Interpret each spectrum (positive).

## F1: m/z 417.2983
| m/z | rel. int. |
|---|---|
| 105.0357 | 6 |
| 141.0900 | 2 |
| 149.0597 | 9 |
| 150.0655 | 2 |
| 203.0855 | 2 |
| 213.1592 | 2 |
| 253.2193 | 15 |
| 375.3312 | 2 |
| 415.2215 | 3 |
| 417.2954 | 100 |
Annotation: Tentative composition C24H42NaO4+. This ion alone may not settle the call. Elutes at 477 s.

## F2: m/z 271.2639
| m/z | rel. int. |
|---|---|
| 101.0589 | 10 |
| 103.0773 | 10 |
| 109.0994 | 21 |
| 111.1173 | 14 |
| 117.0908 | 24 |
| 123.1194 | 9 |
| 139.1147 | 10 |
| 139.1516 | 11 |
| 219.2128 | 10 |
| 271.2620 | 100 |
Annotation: Tentative composition C17H35O2+. Elutes at 472 s.

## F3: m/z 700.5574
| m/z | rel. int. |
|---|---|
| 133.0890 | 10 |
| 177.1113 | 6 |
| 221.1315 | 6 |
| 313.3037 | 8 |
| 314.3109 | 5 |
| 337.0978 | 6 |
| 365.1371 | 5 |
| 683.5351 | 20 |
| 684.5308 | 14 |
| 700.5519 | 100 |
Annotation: Tentative composition C36H78NO11+. A better scan would help confirm this. Elutes at 474 s.

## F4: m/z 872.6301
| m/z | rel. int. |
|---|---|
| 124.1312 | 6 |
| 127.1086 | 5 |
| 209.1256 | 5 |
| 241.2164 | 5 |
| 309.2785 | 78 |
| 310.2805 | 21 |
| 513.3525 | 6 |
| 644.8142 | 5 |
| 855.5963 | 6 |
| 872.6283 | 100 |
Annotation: Ion C44H90NO15+, likely [M+NH4]+ of C44H86O15; structure open. A better scan would help confirm this. Elutes at 457 s.
Peak assignments: 241.2164: C15H29O2+; 309.2785: C20H37O2+; 855.5963: C44H87O15+; 872.6283: precursor
Structure candidates for C44H86O15 [M+NH4]+, most likely first: CCCCCCCCC=CCCCCCCCC(=O)OCCOCCOCCOCCOCCOCCOCCOCCOCCOCCOCCOCCOCCO (in silico): 14%; other: 86%

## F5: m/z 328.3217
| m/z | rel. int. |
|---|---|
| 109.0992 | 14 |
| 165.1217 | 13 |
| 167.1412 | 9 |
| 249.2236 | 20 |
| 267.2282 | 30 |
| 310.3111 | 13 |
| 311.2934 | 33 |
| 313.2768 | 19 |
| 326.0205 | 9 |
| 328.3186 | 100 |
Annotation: Composition C20H42NO2+; not identified further. Elutes at 446 s.

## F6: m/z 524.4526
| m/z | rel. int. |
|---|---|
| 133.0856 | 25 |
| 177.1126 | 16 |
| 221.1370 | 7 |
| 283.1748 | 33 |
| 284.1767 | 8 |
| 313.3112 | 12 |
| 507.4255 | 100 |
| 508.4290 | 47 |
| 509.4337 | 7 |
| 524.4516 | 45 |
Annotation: Ion C28H62NO7+, likely [M+NH4]+ of C28H58O7; structure open. A better scan would help confirm this. Elutes at 479 s.
Peak assignments: 283.1748: C12H27O7+; 507.4255: C28H59O7+; 524.4516: precursor
Structure candidates for C28H58O7 [M+NH4]+, most likely first: CCCCCCCCCCCCCCCCOCCOCCOCCOCCOCCOCCO: 47%; other: 53%

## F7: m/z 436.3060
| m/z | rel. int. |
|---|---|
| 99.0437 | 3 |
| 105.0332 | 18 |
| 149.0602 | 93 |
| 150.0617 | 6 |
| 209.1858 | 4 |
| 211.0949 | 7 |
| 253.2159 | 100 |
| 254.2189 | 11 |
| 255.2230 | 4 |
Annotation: Ion C25H42NO5+, likely [M+NH4]+ of C25H38O5; structure open. Elutes at 477 s.
Peak assignments: 105.0332: C7H5O+; 149.0602: C9H9O2+; 211.0949: C11H15O4+; 253.2159: C16H29O2+
Structure candidates for C25H38O5 [M+NH4]+, most likely first: CCCCC=CCCCCCCCC(=O)OCCOCCOC(=O)c1ccccc1 (in silico): 12%; other: 88%

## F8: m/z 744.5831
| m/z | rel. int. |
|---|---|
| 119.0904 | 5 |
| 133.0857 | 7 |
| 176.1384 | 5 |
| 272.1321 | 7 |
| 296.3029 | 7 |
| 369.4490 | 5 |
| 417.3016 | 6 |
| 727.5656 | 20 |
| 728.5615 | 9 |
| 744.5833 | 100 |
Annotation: Composition C38H82NO12+; not identified further. A better scan would help confirm this. Elutes at 473 s.

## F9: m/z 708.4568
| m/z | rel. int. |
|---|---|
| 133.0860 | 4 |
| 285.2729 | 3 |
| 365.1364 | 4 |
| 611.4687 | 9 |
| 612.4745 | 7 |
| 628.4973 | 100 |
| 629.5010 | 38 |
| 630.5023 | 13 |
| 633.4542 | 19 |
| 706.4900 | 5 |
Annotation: Tentative composition C32H70NO13S+. This ion alone may not settle the call. Elutes at 459 s.

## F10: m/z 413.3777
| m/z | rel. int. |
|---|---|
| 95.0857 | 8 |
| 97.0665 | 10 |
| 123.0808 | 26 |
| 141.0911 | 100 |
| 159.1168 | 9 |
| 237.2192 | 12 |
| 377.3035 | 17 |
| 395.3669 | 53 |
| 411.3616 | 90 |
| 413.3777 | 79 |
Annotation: Tentative composition C29H49O+. A better scan would help confirm this. Elutes at 475 s.

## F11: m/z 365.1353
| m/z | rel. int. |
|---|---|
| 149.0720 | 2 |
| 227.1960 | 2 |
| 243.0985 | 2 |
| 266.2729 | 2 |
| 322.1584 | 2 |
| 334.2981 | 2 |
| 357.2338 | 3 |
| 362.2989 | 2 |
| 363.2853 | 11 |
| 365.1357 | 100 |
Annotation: Tentative composition C20H22NaO5+. This ion alone may not settle the call. Elutes at 469 s.

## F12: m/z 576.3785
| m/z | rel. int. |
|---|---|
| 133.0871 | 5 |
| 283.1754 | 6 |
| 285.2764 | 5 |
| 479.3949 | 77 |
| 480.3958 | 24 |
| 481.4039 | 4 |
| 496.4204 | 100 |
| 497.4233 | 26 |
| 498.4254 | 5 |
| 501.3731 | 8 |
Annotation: Tentative composition C26H58NO10S+. Elutes at 454 s.

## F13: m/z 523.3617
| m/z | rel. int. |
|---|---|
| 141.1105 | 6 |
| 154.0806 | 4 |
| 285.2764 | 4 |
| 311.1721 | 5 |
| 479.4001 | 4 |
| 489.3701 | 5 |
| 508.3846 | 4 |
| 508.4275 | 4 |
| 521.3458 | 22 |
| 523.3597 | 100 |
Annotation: Tentative composition C28H52NaO7+. This ion alone may not settle the call. Elutes at 468 s.

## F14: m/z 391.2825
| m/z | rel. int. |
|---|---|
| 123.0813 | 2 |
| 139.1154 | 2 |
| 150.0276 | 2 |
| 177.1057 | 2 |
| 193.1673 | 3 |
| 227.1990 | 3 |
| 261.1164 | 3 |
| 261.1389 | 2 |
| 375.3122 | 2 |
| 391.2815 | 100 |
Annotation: Composition C22H40NaO4+; not identified further. This ion alone may not settle the call. Elutes at 468 s.

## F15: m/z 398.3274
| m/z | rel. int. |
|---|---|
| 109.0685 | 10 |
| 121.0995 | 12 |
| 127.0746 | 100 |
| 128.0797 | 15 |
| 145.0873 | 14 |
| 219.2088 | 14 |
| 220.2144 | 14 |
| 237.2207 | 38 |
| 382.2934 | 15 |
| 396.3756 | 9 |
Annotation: Tentative composition C23H44NO4+. Elutes at 472 s.
Peak assignments: 121.0995: C9H13+; 127.0746: C7H11O2+; 219.2088: C16H27+; 237.2207: C16H29O+; 382.2934: C22H40NO4+

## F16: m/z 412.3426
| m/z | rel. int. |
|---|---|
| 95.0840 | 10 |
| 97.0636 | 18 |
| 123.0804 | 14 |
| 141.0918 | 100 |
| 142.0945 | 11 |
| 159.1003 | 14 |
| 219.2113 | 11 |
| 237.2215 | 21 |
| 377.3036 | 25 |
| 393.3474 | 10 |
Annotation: Tentative composition C24H46NO4+. A better scan would help confirm this. Elutes at 478 s.
Peak assignments: 95.0840: C7H11+; 97.0636: C6H9O+; 123.0804: C8H11O+; 141.0918: C8H13O2+; 159.1003: C8H15O3+; 219.2113: C16H27+; 237.2215: C16H29O+; 377.3036: C24H41O3+

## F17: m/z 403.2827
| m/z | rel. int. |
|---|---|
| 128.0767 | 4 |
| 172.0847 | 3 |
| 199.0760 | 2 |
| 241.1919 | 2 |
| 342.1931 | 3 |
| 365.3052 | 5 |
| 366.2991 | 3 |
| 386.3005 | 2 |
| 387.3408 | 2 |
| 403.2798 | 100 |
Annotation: Tentative composition C23H40NaO4+. This ion alone may not settle the call. Elutes at 472 s.

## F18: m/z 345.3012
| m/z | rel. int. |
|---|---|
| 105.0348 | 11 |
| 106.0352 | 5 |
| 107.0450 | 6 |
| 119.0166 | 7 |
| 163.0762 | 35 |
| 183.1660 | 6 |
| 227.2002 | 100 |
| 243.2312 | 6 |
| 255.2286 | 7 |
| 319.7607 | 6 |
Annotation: Tentative composition C20H41O4+. This ion alone may not settle the call. Elutes at 481 s.
Peak assignments: 227.2002: C14H27O2+; 243.2312: C15H31O2+; 255.2286: C16H31O2+

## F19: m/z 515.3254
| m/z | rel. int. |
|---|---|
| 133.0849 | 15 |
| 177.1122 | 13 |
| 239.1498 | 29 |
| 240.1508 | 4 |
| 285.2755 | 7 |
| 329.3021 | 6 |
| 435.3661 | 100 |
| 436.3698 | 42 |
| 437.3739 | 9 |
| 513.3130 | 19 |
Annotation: Tentatively CCCCCCCCCCCCCCOCCOCCOCCOCCOCCOS(=O)(=O)O or a related isomer (C24H50O9S, [M+H]+). Elutes at 451 s.
Peak assignments: 133.0849: C6H13O3+; 177.1122: C8H17O4+; 239.1498: C10H23O6+; 285.2755: C18H37O2+; 329.3021: C20H41O3+; 435.3661: C24H51O6+
Structure candidates for C24H50O9S [M+H]+, most likely first: CCCCCCCCCCCCCCOCCOCCOCCOCCOCCOS(=O)(=O)O: 58%; other: 42%

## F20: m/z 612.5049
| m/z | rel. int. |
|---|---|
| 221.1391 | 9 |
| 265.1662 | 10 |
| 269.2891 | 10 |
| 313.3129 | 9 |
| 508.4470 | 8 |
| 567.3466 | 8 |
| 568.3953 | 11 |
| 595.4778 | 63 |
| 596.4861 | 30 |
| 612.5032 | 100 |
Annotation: Tentative composition C32H70NO9+. A better scan would help confirm this. Elutes at 478 s.

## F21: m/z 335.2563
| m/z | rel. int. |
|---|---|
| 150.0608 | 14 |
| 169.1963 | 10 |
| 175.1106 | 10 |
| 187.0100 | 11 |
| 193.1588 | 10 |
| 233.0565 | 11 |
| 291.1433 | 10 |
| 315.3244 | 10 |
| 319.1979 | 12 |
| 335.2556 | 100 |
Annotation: Tentative composition C19H36NaO3+. This ion alone may not settle the call. Elutes at 447 s.

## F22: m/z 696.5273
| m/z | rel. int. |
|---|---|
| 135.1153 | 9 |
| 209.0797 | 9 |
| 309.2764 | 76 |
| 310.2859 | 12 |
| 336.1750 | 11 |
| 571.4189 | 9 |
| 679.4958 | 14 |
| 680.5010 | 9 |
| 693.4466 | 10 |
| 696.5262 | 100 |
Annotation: Tentatively CCCCCCCCC=CCCCCCCCC(=O)OCCOCCOCCOCCOCCOCCOCCOCCOCCO or a related isomer (C36H70O11, [M+NH4]+). A better scan would help confirm this. Elutes at 462 s.
Peak assignments: 135.1153: C10H15+; 209.0797: C11H13O4+; 309.2764: C20H37O2+; 679.4958: C36H71O11+; 696.5262: precursor
Structure candidates for C36H70O11 [M+NH4]+, most likely first: CCCCCCCCC=CCCCCCCCC(=O)OCCOCCOCCOCCOCCOCCOCCOCCOCCO: 50%; other: 50%

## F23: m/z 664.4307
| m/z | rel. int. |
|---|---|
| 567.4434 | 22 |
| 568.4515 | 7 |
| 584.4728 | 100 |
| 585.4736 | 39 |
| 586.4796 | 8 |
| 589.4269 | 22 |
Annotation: Tentative composition C30H66NO12S+. Elutes at 458 s.

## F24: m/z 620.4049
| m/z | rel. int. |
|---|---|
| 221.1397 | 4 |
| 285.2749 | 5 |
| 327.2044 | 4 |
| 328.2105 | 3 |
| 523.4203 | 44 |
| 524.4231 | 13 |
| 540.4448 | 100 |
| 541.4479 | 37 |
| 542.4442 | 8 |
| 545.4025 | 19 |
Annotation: Tentative composition C28H62NO11S+. This ion alone may not settle the call. Elutes at 456 s.

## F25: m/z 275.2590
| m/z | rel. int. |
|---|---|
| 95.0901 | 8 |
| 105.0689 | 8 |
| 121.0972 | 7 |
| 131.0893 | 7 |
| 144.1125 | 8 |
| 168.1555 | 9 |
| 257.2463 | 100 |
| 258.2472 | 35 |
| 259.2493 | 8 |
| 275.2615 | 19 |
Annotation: Ion C16H35O3+, likely [M+H]+ of C16H34O3; structure open. A better scan would help confirm this. Elutes at 459 s.
Peak assignments: 257.2463: C16H33O2+

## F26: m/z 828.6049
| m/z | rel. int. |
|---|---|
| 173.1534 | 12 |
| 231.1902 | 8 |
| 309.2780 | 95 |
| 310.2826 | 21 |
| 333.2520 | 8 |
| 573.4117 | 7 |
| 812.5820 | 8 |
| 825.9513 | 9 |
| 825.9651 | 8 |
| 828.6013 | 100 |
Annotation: Tentatively CCCCCCCCC=CCCCCCCCC(=O)OCCOCCOCCOCCOCCOCCOCCOCCOCCOCCOCCOCCO or a related isomer (C42H82O14, [M+NH4]+). A better scan would help confirm this. Elutes at 458 s.
Peak assignments: 173.1534: C10H21O2+; 309.2780: C20H37O2+; 333.2520: C25H33+; 828.6013: precursor
Structure candidates for C42H82O14 [M+NH4]+, most likely first: CCCCCCCCC=CCCCCCCCC(=O)OCCOCCOCCOCCOCCOCCOCCOCCOCCOCCOCCOCCO: 52%; CCCCCCCCC=CCCCCCCCC(=O)C(O)COCCOCCOCCOCCOCCOCCOCCOCCOCCOCCOCCO: 4%; other: 44%

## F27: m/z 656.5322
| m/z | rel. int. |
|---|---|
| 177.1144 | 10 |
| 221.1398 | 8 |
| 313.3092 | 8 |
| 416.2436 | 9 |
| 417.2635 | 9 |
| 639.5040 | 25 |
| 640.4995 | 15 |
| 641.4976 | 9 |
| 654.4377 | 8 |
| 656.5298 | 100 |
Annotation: Tentative composition C34H74NO10+. A better scan would help confirm this. Elutes at 475 s.
Peak assignments: 313.3092: C20H41O2+; 416.2436: C17H38NO10+; 639.5040: C34H71O10+; 640.4995: C33H70NO10+; 656.5298: precursor

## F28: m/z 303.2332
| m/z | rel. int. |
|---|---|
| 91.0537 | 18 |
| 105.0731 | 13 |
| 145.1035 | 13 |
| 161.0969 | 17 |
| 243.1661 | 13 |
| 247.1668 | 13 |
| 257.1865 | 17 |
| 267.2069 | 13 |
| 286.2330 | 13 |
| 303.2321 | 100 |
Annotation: Tentative composition C20H31O2+. Elutes at 461 s.

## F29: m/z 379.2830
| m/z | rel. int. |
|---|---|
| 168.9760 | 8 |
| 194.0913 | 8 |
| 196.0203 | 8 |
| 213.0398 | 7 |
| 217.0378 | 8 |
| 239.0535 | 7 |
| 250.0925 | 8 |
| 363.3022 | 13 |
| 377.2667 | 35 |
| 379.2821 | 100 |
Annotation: Composition C21H40NaO4+; not identified further. This ion alone may not settle the call. Elutes at 443 s.

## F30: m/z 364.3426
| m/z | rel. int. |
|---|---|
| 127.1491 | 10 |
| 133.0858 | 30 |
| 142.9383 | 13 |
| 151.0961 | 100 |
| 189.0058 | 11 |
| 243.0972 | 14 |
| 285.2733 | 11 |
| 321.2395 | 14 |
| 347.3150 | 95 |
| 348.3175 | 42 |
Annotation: Tentatively 2-[2-(2-tetradecoxyethoxy)ethoxy]ethanol, CCCCCCCCCCCCCCOCCOCCOCCO or a related isomer (C20H42O4, [M+NH4]+). A better scan would help confirm this. Elutes at 444 s.
Peak assignments: 127.1491: C9H19+; 151.0961: C6H15O4+; 347.3150: C20H43O4+
Structure candidates for C20H42O4 [M+NH4]+, most likely first: 2-[2-(2-tetradecoxyethoxy)ethoxy]ethanol, CCCCCCCCCCCCCCOCCOCCOCCO: 65%; other: 35%

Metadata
Organism or sample type: Homo sapiens
Instrument: maXis
Sample: material: skin swab
Project: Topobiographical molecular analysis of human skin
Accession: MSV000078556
